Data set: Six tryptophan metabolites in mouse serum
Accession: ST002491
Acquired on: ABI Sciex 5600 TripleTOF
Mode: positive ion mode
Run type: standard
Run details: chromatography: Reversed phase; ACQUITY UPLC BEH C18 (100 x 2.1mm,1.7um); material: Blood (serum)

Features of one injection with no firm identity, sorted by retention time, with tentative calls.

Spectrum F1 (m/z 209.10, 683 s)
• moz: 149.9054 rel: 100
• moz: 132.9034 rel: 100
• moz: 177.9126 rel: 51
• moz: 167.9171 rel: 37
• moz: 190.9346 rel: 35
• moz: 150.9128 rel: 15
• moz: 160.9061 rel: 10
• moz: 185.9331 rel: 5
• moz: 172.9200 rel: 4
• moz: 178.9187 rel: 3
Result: Reads as inorganic or metal-containing ion. (p = 0.80)

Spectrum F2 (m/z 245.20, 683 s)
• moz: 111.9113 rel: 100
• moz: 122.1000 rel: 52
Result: Reads as inorganic or metal-containing ion. This scan alone may not settle the call. (p = 0.78)

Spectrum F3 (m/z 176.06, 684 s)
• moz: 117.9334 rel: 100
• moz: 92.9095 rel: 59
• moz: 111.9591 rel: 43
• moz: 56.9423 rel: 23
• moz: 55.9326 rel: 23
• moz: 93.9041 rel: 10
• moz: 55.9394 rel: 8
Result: Reads as inorganic or metal-containing ion. This scan alone may not settle the call. (p = 0.78)

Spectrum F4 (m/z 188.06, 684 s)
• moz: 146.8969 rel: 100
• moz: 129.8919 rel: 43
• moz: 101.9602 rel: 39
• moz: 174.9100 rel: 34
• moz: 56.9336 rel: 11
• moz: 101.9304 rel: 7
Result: Reads as inorganic or metal-containing ion. This scan alone may not settle the call. (p = 0.78)

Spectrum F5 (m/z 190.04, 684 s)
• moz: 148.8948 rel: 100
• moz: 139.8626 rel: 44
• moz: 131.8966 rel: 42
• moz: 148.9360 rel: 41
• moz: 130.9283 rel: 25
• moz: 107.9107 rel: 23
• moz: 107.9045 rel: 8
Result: Reads as inorganic or metal-containing ion. (p = 0.80)

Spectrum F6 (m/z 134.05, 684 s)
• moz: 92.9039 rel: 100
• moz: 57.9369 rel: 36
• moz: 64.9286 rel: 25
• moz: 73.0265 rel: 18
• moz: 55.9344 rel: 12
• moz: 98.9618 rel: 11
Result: Reads as inorganic or metal-containing ion. (p = 0.80)

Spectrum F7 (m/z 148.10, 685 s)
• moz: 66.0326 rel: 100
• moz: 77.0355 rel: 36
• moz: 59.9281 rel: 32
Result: Reads as inorganic or metal-containing ion. This scan alone may not settle the call. (p = 0.78)

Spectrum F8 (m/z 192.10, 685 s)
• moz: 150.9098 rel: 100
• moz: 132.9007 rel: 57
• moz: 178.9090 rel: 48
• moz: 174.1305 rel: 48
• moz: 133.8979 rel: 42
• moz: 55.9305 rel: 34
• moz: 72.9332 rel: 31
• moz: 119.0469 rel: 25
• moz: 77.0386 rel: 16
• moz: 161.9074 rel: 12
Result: Reads as inorganic or metal-containing ion. This scan alone may not settle the call. (p = 0.78)

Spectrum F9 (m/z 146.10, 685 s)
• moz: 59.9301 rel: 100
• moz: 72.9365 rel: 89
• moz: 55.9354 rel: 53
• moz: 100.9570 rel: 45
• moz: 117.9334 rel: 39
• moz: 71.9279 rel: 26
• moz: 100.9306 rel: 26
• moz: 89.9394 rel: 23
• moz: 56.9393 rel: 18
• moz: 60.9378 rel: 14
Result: Reads as inorganic or metal-containing ion. (p = 0.80)

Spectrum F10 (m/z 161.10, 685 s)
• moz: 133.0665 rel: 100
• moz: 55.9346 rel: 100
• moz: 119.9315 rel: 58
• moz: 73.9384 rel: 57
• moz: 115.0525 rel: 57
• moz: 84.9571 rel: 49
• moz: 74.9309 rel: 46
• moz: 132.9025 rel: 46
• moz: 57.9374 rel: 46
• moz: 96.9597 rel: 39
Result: Reads as inorganic or metal-containing ion. This scan alone may not settle the call. (p = 0.78)

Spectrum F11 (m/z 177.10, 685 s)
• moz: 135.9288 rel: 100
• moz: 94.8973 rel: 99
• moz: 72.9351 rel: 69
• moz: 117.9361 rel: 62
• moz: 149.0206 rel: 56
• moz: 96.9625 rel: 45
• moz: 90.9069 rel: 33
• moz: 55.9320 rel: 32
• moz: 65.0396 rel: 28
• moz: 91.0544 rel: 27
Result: Not annotated.

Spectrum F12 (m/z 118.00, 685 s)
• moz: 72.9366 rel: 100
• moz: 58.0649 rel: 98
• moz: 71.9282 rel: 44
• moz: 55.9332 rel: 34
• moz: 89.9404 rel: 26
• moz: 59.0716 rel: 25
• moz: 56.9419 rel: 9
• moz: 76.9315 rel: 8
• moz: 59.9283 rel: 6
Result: Reads as inorganic or metal-containing ion. (p = 0.80)

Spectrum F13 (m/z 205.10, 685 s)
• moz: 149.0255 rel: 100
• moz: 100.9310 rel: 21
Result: Reads as inorganic or metal-containing ion. This scan alone may not settle the call. (p = 0.78)

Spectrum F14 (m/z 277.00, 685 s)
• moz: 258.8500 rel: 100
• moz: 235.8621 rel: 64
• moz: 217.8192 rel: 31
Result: Reads as inorganic or metal-containing ion. This scan alone may not settle the call. (p = 0.78)

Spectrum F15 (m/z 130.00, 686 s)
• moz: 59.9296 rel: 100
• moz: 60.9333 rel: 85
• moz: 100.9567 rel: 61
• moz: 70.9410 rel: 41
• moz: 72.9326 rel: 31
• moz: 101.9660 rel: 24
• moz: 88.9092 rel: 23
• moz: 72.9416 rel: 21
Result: Reads as inorganic or metal-containing ion. (p = 0.80)

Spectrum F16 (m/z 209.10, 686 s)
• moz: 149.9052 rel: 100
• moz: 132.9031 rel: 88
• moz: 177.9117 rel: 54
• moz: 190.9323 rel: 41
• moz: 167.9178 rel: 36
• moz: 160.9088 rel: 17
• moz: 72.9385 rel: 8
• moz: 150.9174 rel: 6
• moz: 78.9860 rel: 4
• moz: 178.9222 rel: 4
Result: Reads as inorganic or metal-containing ion. (p = 0.80) The spectrum may be mixed.

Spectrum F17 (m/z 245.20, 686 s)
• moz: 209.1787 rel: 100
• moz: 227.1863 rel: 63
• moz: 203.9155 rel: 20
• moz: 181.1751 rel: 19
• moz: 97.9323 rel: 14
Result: Reads as inorganic or metal-containing ion. This scan alone may not settle the call. (p = 0.78)

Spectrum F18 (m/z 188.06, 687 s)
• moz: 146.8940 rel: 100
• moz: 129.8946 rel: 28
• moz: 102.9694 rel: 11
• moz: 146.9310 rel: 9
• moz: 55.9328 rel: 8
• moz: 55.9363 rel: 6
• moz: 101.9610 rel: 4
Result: Reads as inorganic or metal-containing ion. (p = 0.80)

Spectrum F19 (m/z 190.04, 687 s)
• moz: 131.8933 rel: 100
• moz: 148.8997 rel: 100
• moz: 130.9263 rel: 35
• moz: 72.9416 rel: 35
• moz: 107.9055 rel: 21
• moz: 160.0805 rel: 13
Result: Reads as inorganic or metal-containing ion. (p = 0.80)

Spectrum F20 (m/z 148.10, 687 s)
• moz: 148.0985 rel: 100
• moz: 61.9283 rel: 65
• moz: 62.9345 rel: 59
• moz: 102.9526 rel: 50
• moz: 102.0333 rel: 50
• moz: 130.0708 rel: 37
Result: Reads as inorganic or metal-containing ion. This scan alone may not settle the call. (p = 0.78)

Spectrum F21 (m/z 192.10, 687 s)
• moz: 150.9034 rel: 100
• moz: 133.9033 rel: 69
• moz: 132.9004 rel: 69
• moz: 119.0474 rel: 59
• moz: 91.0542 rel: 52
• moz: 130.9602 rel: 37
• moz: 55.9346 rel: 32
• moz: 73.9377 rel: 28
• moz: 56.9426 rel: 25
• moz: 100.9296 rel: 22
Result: Reads as inorganic or metal-containing ion. This scan alone may not settle the call. (p = 0.78)

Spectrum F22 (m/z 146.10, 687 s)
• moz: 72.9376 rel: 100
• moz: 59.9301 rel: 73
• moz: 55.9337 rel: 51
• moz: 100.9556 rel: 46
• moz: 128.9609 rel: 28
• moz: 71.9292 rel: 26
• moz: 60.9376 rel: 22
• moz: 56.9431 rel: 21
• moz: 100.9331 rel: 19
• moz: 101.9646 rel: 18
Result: Reads as inorganic or metal-containing ion. (p = 0.80)

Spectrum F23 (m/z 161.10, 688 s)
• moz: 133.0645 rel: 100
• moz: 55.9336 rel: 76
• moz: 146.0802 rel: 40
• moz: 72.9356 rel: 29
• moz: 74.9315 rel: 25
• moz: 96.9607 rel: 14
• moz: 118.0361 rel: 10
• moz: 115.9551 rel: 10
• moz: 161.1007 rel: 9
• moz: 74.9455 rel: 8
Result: Reads as inorganic or metal-containing ion. This scan alone may not settle the call. (p = 0.78) The spectrum may be mixed.

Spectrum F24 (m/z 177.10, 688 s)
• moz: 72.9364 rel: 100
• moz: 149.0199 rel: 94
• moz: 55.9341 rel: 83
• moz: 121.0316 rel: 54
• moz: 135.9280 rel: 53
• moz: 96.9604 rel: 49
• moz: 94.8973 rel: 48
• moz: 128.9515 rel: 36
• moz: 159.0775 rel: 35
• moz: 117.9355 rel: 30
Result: Reads as inorganic or metal-containing ion. This scan alone may not settle the call. (p = 0.78)

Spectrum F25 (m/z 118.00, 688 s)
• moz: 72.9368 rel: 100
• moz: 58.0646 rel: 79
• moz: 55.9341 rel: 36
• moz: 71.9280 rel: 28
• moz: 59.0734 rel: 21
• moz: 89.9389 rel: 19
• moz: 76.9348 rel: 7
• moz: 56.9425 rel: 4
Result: Reads as inorganic or metal-containing ion. (p = 0.80)

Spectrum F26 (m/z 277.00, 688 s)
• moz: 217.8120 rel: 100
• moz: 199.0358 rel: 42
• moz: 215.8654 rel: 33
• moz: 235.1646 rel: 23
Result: Reads as inorganic or metal-containing ion. This scan alone may not settle the call. (p = 0.78)

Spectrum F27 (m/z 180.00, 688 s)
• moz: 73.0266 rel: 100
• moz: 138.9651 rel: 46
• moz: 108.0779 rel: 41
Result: Reads as inorganic or metal-containing ion. This scan alone may not settle the call. (p = 0.78)

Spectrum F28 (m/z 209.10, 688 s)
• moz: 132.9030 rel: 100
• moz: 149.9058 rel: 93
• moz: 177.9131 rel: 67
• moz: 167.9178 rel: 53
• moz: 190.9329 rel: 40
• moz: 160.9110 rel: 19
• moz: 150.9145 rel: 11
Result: Reads as inorganic or metal-containing ion. (p = 0.80)

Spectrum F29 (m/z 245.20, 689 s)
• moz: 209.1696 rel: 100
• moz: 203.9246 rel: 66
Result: Reads as inorganic or metal-containing ion. This scan alone may not settle the call. (p = 0.78)

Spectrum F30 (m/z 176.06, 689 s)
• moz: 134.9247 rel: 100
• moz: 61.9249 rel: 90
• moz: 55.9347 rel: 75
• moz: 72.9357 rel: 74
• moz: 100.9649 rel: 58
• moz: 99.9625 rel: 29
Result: Reads as inorganic or metal-containing ion. This scan alone may not settle the call. (p = 0.78)

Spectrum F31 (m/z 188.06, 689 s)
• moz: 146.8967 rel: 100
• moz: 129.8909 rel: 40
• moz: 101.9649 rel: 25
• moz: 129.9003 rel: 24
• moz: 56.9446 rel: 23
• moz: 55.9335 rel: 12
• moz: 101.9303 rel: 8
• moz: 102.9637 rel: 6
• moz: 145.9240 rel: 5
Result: Reads as inorganic or metal-containing ion. (p = 0.80)

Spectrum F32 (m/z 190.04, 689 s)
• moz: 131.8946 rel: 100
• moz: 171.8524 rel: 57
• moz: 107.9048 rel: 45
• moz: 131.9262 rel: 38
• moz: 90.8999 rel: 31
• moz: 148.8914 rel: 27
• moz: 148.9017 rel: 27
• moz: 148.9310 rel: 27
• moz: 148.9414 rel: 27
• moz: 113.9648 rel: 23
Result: Reads as inorganic or metal-containing ion. This scan alone may not settle the call. (p = 0.78)

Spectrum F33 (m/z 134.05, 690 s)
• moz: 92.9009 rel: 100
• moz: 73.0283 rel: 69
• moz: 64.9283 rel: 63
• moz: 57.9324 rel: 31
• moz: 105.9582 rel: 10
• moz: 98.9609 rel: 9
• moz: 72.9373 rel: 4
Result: Reads as inorganic or metal-containing ion. (p = 0.80)

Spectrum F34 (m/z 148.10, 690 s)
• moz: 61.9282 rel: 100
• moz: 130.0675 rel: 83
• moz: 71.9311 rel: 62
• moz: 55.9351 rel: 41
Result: Reads as inorganic or metal-containing ion. This scan alone may not settle the call. (p = 0.78)
